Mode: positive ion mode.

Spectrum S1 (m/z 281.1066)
81.0453 ... 15 (C4H5N2+)
120.0809 ... 6 (C8H10N+ (C4H7N3O2S lost))
121.0763 ... 3 (C7H9N2+ (C5H8N2O2S lost))
122.0714 ... 49 (C6H8N3+ (C6H9NO2S lost))
123.0793 ... 78 (C6H9N3+•)
166.0612 ... 4 (C7H8N3O2+ (C5H9NS lost))
166.0859 ... 3
245.1317 ... 3
249.0802 ... 21 (C11H13N4OS+ (CH4O lost))
281.1065 ... 100 (C12H17N4O2S+ precursor)
Result: [M+H]+ of C12H16N4O2S; best candidate, uncertain: Cc1ncc(Cn2c(C)c(CCO)sc2=O)c(N)n1. Confidence 0.61. Retention time: 160 s.
Chance of each structure for C12H16N4O2S [M+H]+: Cc1ncc(Cn2c(C)c(CCO)sc2=O)c(N)n1 61% | none of these 39%

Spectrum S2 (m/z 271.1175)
83.0497 ... 100 (C5H7O+ (C8H12O5 lost))
85.0288 ... 9 (C4H5O2+ (C9H14O4 lost))
85.0654 ... 10 (C5H9O+ (C8H10O5 lost))
99.0445 ... 9 (C5H7O2+ (C8H12O4 lost))
111.0443 ... 39 (C6H7O2+ (C7H12O4 lost))
111.0920 ... 8
125.0598 ... 23 (C7H9O2+ (C6H10O4 lost))
170.0363 ... 14 (C11H6O2+•)
210.0756 ... 8
253.1194 ... 14
Result: Tentative composition C13H19O6+. Confidence 0.89. Retention time: 153 s.

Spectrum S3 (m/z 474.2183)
87.0447 ... 9 (C4H7O2+)
97.0289 ... 14 (C5H5O2+)
111.0444 ... 100 (C6H7O2+)
136.0620 ... 4
153.0546 ... 9 (C8H9O3+)
155.0339 ... 39 (C7H7O4+)
171.0649 ... 4
187.0599 ... 3
Result: Likely formula C18H32O13 ([M+NH4]+, ion C18H36NO13+). Confidence 0.74. Retention time: 166 s.

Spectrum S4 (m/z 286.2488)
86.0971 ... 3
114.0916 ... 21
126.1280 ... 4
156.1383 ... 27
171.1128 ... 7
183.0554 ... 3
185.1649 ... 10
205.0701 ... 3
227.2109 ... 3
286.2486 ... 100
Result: By mass alone: 156.1383 C9H18NO+, 126.1280 C8H16N+, 114.0916 C6H12NO+, 86.0971 C5H12N+. Tentative formulas, best first: C15H32N3O2+ 0.49. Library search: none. Retention time: 168 s.

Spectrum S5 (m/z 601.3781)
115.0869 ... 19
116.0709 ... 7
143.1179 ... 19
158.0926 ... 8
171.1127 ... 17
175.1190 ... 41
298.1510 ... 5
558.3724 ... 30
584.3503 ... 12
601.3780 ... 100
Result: Neutral losses: HNCO to 558.3724. By mass alone: 158.0926 C6H12N3O2+, 143.1179 C7H15N2O+, 116.0709 C5H10NO2+, 115.0869 C5H11N2O+. Tentative formulas, best first: C27H54N4NaO9+ 0.13. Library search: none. Retention time: 179 s.

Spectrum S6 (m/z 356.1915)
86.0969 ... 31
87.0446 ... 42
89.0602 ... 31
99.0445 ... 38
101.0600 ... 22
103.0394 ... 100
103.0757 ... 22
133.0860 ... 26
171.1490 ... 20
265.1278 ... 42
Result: By mass alone: 133.0860 C6H13O3+, 103.0757 C5H11O2+, 103.0394 C4H7O3+, 101.0600 C5H9O2+, 99.0445 C5H7O2+, 89.0602 C4H9O2+, 87.0446 C4H7O2+, 86.0969 C5H12N+. Possible markers: 133.0860 (polyethylene glycol unit), 89.0602 (polyethylene glycol unit), 86.0969 (leucine or isoleucine immonium). No formula scored well. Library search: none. Retention time: 182 s.

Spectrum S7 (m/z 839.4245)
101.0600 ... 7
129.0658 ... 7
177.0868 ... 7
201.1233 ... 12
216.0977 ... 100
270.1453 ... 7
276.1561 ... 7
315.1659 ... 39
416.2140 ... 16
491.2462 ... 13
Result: By mass alone: 129.0658 C5H9N2O2+, 101.0600 C5H9O2+. No formula scored well. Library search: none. Retention time: 168 s.

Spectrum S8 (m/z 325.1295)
84.0813 ... 4 (C5H10N+)
168.0550 ... 2
186.0662 ... 13 (C10H8N3O+ (C7H9NO2 lost))
213.0772 ... 1
214.0610 ... 40 (C11H8N3O2+ (C6H9NO lost))
251.1290 ... 1
279.1238 ... 24 (C16H15N4O+ (CH2O2 lost))
325.1292 ... 100 (C17H17N4O3+ precursor)
Result: Likely formula C17H16N4O3 ([M+H]+, ion C17H17N4O3+). Confidence 0.81. Retention time: 179 s.

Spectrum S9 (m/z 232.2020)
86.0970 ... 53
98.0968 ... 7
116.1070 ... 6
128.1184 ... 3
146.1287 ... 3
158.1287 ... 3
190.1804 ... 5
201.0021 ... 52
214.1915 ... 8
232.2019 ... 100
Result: Neutral losses: H2O to 214.1915. By mass alone: 158.1287 C7H16N3O+, 128.1184 C6H14N3+, 116.1070 C6H14NO+, 98.0968 C6H12N+, 86.0970 C5H12N+. Possible markers: 86.0970 (leucine or isoleucine immonium). No formula scored well. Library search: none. Retention time: 169 s.

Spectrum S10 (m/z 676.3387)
83.0497 ... 39 (C5H7O+)
85.0289 ... 100 (C4H5O2+)
99.0445 ... 34 (C5H7O2+)
111.0443 ... 47 (C6H7O2+)
125.0599 ... 88 (C7H9O2+)
129.0548 ... 12 (C6H9O3+)
143.0702 ... 25 (C7H11O3+)
161.0808 ... 20 (C7H13O4+)
239.0910 ... 9
271.1174 ... 17 (C13H19O6+)
Result: Tentative composition C28H54NO17+. Confidence 0.63. Retention time: 149 s.

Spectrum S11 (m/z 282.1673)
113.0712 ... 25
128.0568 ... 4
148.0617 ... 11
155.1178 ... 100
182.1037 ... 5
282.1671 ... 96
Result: By mass alone: 148.0617 C6H6N5+. No formula scored well. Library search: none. Retention time: 141 s.

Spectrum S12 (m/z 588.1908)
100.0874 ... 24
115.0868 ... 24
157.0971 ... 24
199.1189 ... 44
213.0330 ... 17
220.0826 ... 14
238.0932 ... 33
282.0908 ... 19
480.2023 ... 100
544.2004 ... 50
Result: By mass alone: 115.0868 C5H11N2O+, 100.0874 C4H10N3+. No formula scored well. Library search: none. Retention time: 168 s.

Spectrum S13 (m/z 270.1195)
87.0446 ... 45 (C4H7O2+ (C6H9N5O2 lost))
97.0289 ... 13 (C5H5O2+ (C5H11N5O2 lost))
111.0444 ... 76 (C6H7O2+ (C4H9N5O2 lost))
143.0816 ... 35 (C6H11N2O2+ (C4H5N3O2 lost))
171.0767 ... 74 (C7H11N2O3+ (C3H5N3O lost))
209.0670 ... 26 (C8H9N4O3+ (C2H7NO lost))
211.1442 ... 18
225.9800 ... 21
252.1087 ... 11
270.1197 ... 100 (C10H16N5O4+ precursor)
Result: Likely formula C10H15N5O4 ([M+H]+, ion C10H16N5O4+). Confidence 0.80. Retention time: 136 s.

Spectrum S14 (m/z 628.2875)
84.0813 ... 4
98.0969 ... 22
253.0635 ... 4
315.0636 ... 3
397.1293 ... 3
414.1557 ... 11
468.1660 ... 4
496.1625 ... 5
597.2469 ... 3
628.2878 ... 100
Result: Neutral losses: CH5N to 597.2469. By mass alone: 98.0969 C6H12N+, 84.0813 C5H10N+. Possible markers: 84.0813 (lysine or pipecolate immonium). No formula scored well. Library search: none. Retention time: 164 s.

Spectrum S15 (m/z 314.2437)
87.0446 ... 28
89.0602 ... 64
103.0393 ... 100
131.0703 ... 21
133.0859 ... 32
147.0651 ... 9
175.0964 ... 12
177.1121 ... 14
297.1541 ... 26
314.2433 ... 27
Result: By mass alone: 133.0859 C6H13O3+, 131.0703 C6H11O3+, 103.0393 C4H7O3+, 89.0602 C4H9O2+, 87.0446 C4H7O2+. Possible markers: 133.0859 (polyethylene glycol unit), 89.0602 (polyethylene glycol unit). No formula scored well. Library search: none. Retention time: 176 s.

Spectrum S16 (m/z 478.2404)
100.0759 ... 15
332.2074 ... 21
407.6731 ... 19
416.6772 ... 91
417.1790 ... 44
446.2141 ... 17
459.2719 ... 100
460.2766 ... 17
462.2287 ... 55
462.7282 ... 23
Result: By mass alone: 100.0759 C5H10NO+. No formula scored well. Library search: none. Retention time: 167 s.

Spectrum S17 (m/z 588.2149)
111.0443 ... 12 (C6H7O2+)
155.0337 ... 3
178.0722 ... 8
192.0879 ... 3
194.0672 ... 4
220.0827 ... 43
238.0932 ... 100
Result: Tentative composition C23H34N5O13+. Confidence 0.78. Retention time: 141 s.

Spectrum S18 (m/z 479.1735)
243.0838 ... 100 (C9H16NaO6+)
275.1099 ... 78 (C10H20NaO7+)
447.1467 ... 7 (C17H28NaO12+ (CH4O lost))
479.1727 ... 16 (C18H32NaO13+ precursor)
Result: Tentative composition C18H32NaO13+. This ion alone may not settle the call. Confidence 0.73. Retention time: 164 s.

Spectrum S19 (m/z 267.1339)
82.0656 ... 6 (C5H8N+ (C8H11NO4 lost))
84.0812 ... 6 (C5H10N+ (C8H9NO4 lost))
103.0393 ... 8 (C4H7O3+ (C9H12N2O lost))
120.0810 ... 76 (C8H10N+ (C5H9NO4 lost))
166.0474 ... 66
166.0862 ... 100 (C9H12NO2+ (C4H7NO2 lost))
221.1290 ... 27 (C12H17N2O2+ (CH2O2 lost))
249.0862 ... 11
249.1251 ... 19
267.1341 ... 38 (C13H19N2O4+ precursor)
Result: Likely H-Thr-Phe-OH, CC(O)C(N)C(=O)NC(Cc1ccccc1)C(=O)O or a close isomer (C13H18N2O4, [M+H]+). Likely class: Carboxylic acids and derivatives. Confidence 0.75. Retention time: 156 s.
Chance of each structure for C13H18N2O4 [M+H]+: H-Thr-Phe-OH, CC(O)C(N)C(=O)NC(Cc1ccccc1)C(=O)O 75% | none of these 25%

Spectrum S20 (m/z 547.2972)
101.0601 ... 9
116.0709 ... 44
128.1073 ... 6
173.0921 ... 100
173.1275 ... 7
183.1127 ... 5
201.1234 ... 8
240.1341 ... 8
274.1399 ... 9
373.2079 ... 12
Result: By mass alone: 173.0921 C7H13N2O3+, 128.1073 C7H14NO+, 116.0709 C5H10NO2+, 101.0601 C5H9O2+. Tentative formulas, best first: C24H43N4O10+ 0.22. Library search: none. Retention time: 155 s.

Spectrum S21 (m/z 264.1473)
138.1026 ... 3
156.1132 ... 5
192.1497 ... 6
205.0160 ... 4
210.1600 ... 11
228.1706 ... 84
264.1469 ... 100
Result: Neutral losses: HCl to 228.1706. By mass alone: 156.1132 C7H14N3O+. Tentative formulas, best first: C11H23ClN3O2+ 0.09. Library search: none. Retention time: 177 s.

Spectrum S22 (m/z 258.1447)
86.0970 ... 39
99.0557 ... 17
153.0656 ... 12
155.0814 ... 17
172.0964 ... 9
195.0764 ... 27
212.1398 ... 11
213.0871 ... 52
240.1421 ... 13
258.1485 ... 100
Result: Neutral losses: C2H7N to 213.0871, CH2O2 to 212.1398. By mass alone: 99.0557 C4H7N2O+, 86.0970 C5H12N+. Possible markers: 86.0970 (leucine or isoleucine immonium). No formula scored well. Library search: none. Retention time: 168 s.

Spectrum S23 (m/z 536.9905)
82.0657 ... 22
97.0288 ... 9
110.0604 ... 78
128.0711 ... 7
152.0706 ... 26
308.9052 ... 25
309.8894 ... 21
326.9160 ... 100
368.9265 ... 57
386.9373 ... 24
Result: By mass alone: 152.0706 C8H10NO2+, 128.0711 C6H10NO2+, 110.0604 C6H8NO+, 97.0288 C5H5O2+, 82.0657 C5H8N+. No formula scored well. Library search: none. Retention time: 159 s.

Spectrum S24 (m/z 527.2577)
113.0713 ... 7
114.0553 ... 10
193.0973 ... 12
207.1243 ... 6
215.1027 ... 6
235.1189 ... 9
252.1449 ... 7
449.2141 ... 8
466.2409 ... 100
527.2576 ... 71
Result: By mass alone: 114.0553 C5H8NO2+, 113.0713 C5H9N2O+. No formula scored well. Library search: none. Retention time: 158 s.

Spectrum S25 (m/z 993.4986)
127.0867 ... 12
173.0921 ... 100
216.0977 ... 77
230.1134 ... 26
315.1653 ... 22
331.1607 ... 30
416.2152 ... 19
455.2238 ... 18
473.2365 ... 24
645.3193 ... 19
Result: By mass alone: 173.0921 C7H13N2O3+, 127.0867 C6H11N2O+. No formula scored well. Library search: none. Retention time: 186 s.

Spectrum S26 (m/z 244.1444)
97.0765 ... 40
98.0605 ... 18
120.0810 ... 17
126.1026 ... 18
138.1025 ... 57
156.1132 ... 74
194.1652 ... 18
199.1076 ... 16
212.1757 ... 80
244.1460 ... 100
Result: By mass alone: 138.1025 C7H12N3+, 126.1026 C6H12N3+, 120.0810 C8H10N+, 98.0605 C5H8NO+, 97.0765 C5H9N2+. Possible markers: 120.0810 (phenylalanine immonium). No formula scored well. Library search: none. Retention time: 182 s.

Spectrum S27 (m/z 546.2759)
75.0447 ... 26 (C3H7O2+)
85.0289 ... 54 (C4H5O2+)
97.0289 ... 27 (C5H5O2+)
99.0445 ... 47 (C5H7O2+)
111.0443 ... 23 (C6H7O2+)
125.0598 ... 100 (C7H9O2+)
141.0546 ... 19 (C7H9O3+)
143.0703 ... 99 (C7H11O3+)
159.0651 ... 27 (C7H11O4+)
173.0809 ... 22 (C8H13O4+)
Result: Tentative composition C22H44NO14+. Confidence 0.82. Retention time: 158 s.
Chance of each structure for C22H40O14 [M+NH4]+: COCC1OC(OC2C(C)OC(OC3C(O)OC(C)C(O)C3OC)C(OC)C2OC)C(O)C(O)C1O 5% | CCCOC1OC(COC2OC(C)C(O)C(O)C2O)C(O)C(OC2CC(CO)C(O)C(O)C2O)C1O 4% | COCC1OC(OC2C(C)C(OCC3OC(OC)C(C)C(O)C3O)OC(CO)C2O)C(O)C(O)C1O 4% | COCC1OC(OC2C(C)OC(OC3C(O)OC(C)C(O)C3OC)C(O)C2OC)C(O)C(OC)C1O 3% | none of these 84%

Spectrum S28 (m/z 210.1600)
86.0970 ... 13 (C5H12N+ (C6H8N2O lost))
97.0765 ... 48 (C5H9N2+ (C6H11NO lost))
141.1022 ... 3 (C7H13N2O+ (C4H7N lost))
152.1073 ... 2 (C9H14NO+ (C2H6N2 lost))
164.1067 ... 2 (C10H14NO+ (CH6N2 lost))
165.1024 ... 2 (C9H13N2O+ (C2H7N lost))
182.1652 ... 11 (C10H20N3+ (CO lost))
192.1007 ... 2
193.0973 ... 4
210.1607 ... 100 (C11H20N3O+ precursor)
Result: Likely formula C11H19N3O ([M+H]+, ion C11H20N3O+). Likely class: Carboxylic acids and derivatives. Confidence 0.84. Retention time: 145 s.
Chance of each structure for C11H19N3O [M+H]+: CC(C)CC(N)C(=O)N1CCCC1C#N 4% | CCC(C)C(N)C(=O)N1CCCC1C#N 4% | CC(C)(C)C(N)C(=O)N1CCCC1C#N 3% | none of these 89%

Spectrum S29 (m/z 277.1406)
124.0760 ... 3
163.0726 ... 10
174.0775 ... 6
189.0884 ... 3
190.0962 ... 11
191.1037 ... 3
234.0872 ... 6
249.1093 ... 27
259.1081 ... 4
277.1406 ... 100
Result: Neutral losses: C2H4 to 249.1093. Tentative formulas, best first: C12H17N6O2+ 0.90. Assuming C12H17N6O2+: fragment formulas: 249.1093 C10H13N6O2+, 191.1037 C8H11N6+, 189.0884 C8H9N6+, 174.0775 C8H8N5+, 163.0726 C6H7N6+, 124.0760 C7H10NO+. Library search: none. Retention time: 135 s.

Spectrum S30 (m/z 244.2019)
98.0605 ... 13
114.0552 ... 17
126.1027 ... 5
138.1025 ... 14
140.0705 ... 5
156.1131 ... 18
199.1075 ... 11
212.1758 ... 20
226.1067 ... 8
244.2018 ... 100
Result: Neutral losses: CH4O to 212.1758. Tentative formulas, best first: C12H26N3O2+ 0.80. The first would be C12H25N3O2 as [M+H]+. Assuming C12H26N3O2+: peaks explained: 212.1758 C11H22N3O+, 156.1131 C7H14N3O+, 126.1027 C6H12N3+, 114.0552 C5H8NO2+, 98.0605 C5H8NO+. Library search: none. Retention time: 183 s.

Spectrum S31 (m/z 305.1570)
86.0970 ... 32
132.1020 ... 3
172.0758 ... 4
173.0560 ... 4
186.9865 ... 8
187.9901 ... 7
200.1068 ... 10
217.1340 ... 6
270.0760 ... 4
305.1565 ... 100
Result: By mass alone: 132.1020 C6H14NO2+, 86.0970 C5H12N+. Possible markers: 86.0970 (leucine or isoleucine immonium). No formula scored well. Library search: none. Retention time: 176 s.

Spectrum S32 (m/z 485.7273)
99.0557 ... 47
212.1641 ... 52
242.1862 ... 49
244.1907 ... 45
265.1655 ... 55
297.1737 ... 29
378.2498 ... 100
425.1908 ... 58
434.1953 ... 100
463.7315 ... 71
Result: By mass alone: 99.0557 C4H7N2O+. No formula scored well. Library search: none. Retention time: 184 s.

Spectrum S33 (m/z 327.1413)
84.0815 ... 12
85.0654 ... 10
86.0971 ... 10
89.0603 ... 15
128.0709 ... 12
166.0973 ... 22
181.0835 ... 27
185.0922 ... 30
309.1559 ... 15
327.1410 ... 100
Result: Neutral losses: C6H10O4 to 181.0835. By mass alone: 166.0973 C8H12N3O+, 128.0709 C6H10NO2+, 89.0603 C4H9O2+, 86.0971 C5H12N+, 85.0654 C5H9O+, 84.0815 C5H10N+. Possible markers: 89.0603 (polyethylene glycol unit), 86.0971 (leucine or isoleucine immonium), 84.0815 (lysine or pipecolate immonium). Tentative formulas, best first: C12H19N6O5+ 0.10. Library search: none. Retention time: 173 s.

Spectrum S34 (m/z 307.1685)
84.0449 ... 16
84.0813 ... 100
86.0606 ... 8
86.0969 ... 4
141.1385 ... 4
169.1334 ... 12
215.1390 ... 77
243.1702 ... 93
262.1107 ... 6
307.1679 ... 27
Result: Tentative formulas, best first: C13H27N2O4S+ 0.59. The first would be C13H26N2O4S as [M+H]+. Assuming C13H27N2O4S+: peaks explained: 262.1107 C11H20NO4S+, 243.1702 C12H23N2O3+, 215.1390 C10H19N2O3+, 169.1334 C9H17N2O+, 86.0969 C5H12N+, 86.0606 C4H8NO+, 84.0813 C5H10N+, 84.0449 C4H6NO+. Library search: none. Retention time: 153 s.

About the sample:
Source given for the study: environmental samples
Instrument: Q Exactive
Preparation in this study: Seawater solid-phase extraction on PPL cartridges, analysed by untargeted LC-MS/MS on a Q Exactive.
Material: coastal sea water DOM
Extract: PPL solid-phase extraction
Title: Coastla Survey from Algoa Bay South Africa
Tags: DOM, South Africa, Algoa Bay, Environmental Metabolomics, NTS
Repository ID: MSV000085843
